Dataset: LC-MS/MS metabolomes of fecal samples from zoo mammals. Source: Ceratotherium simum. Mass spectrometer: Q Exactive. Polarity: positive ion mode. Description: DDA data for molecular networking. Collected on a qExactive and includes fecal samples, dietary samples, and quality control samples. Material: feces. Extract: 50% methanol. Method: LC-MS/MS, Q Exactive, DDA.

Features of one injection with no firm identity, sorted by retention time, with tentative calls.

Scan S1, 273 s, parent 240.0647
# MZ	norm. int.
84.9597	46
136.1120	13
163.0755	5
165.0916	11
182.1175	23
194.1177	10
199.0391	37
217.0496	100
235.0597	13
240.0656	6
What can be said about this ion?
Reads as calcium adduct ion (CaC8H14N3O3+). A better scan would help confirm this.

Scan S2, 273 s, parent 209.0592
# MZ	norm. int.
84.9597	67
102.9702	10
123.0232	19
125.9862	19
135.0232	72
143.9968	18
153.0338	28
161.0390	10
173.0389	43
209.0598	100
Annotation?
Reads as calcium adduct ion (CaC8H13N2O2+). A better scan would help confirm this.

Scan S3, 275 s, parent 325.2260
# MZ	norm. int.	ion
86.0964	100	C5H12N+
91.0542	50	C7H7+ benzyl/tropylium
175.1117	12	C12H15O+
233.1646	42	C14H21N2O+ (C7H8 lost)
237.1638	12	C18H21+ (C3H8N2O lost)
255.1742	26	C18H23O+ (C3H6N2 lost)
272.2007	12	C18H26NO+ (C3H3N lost)
273.1845	42
290.2109	16
325.2269	11	C21H29N2O+ precursor
Identity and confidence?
Likely Denatonium, CC[N+](CC)(CC(=O)Nc1c(C)cccc1C)Cc1ccccc1 (C21H29N2O, [M]+).
Possible structures for C21H29N2O [M]+ (probability): Denatonium, CC[N+](CC)(CC(=O)Nc1c(C)cccc1C)Cc1ccccc1, p=0.83; not listed, p=0.17
